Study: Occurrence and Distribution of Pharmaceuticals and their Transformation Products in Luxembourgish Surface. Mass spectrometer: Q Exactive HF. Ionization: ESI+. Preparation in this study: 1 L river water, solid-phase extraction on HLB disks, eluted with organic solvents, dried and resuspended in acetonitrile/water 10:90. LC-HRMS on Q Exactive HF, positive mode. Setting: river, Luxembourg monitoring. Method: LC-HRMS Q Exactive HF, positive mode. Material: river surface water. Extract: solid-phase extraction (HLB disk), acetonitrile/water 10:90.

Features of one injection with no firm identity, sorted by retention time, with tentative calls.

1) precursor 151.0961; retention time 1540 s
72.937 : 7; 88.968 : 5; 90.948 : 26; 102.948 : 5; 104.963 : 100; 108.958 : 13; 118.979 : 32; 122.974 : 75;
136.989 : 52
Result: Likely formula C6H14O4 ([M+H]+, ion C6H15O4+). Some main peaks are unassigned, so the spectrum may be mixed.

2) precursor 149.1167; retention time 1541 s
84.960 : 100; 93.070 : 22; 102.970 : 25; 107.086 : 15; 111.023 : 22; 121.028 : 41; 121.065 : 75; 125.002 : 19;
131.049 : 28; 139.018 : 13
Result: Unknown.

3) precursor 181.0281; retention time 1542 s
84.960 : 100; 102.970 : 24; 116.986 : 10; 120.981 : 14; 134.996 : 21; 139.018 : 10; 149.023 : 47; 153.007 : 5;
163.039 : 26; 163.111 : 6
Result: Reads as calcium adduct ion (CaC6H9N2O2+). This scan alone may not settle the call. (p = 0.69)

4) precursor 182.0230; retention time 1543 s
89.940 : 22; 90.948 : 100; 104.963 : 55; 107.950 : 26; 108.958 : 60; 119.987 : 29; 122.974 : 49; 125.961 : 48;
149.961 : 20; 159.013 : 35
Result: Reads as inorganic or metal-containing ion. (p = 0.80)

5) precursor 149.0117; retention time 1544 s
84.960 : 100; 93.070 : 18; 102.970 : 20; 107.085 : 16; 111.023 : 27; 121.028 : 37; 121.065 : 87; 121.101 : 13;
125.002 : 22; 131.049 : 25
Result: Reads as inorganic or metal-containing ion. This scan alone may not settle the call. (p = 0.78)

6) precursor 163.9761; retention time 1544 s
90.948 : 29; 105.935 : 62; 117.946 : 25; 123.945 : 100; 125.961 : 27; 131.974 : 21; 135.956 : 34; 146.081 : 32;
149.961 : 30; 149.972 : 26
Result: Reads as inorganic or metal-containing ion. (p = 0.80)

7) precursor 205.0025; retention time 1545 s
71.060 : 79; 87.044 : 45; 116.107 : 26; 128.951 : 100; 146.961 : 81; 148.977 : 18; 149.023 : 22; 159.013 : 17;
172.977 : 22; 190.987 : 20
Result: Reads as iron adduct ion (FeC5H11NO4+). (p = 0.91)

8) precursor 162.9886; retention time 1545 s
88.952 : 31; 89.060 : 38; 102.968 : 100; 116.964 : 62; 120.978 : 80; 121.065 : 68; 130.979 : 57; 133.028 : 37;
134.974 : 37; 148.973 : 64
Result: Reads as inorganic or metal-containing ion. This scan alone may not settle the call. (p = 0.78)

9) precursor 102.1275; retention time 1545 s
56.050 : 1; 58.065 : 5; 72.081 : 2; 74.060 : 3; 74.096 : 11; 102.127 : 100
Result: [M+H]+ of C6H15N, probably Triethylamine, CCN(CC)CC. Class: Organonitrogen compounds. (p = 0.77).
Fragment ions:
  102.127 C6H16N+ (precursor)
  74.096 C4H12N+ loss of C2H4
  72.081 C4H10N+ loss of C2H6
  58.065 C3H8N+ loss of C3H8
Chance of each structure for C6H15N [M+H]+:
  Triethylamine, CCN(CC)CC (0.77)
  other (0.23)

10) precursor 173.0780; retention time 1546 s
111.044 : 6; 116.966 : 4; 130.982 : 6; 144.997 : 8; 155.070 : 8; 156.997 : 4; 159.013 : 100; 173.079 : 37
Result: Ion formula probably C6H14NaO4+. Another ion of the same compound would help confirm this. Some main peaks are unassigned, so the spectrum may be mixed.

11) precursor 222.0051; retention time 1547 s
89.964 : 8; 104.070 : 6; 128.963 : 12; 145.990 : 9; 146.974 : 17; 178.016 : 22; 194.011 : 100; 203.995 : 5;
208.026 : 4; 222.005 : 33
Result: Reads as iron adduct ion (FeC5H12NO5+). (p = 0.96)

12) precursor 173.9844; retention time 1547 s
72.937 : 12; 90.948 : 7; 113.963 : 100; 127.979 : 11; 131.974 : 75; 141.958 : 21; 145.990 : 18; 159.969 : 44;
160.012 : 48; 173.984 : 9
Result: Reads as inorganic or metal-containing ion. (p = 0.80)

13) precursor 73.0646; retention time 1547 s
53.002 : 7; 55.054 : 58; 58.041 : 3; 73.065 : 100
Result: Likely formula C4H8O ([M+H]+, ion C4H9O+). Class: Organooxygen compounds. (p = 0.94).
Fragment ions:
  73.065 C4H9O+ (precursor)
  55.054 C4H7+ loss of H2O
Chance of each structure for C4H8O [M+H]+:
  Butanone, CCC(C)=O (0.47)
  2-methylpropanal, CC(C)C=O (0.11)
  other (0.42)

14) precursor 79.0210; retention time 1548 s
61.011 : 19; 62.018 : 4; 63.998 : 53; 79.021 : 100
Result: Dimethyl sulfoxide, C[S+](C)[O-]; C2H6OS, [M+H]+. No standard was run. (p = 0.90).
Fragment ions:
  79.021 C2H7OS+ (precursor)
  61.011 C2H5S+ loss of H2O
Chance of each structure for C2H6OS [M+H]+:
  Dimethyl sulfoxide, C[S+](C)[O-] (0.90)
  other (0.10)

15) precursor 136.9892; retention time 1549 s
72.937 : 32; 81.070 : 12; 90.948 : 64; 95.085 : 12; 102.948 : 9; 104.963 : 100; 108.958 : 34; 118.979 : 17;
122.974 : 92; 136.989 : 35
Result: Reads as inorganic or metal-containing ion. (p = 0.80)
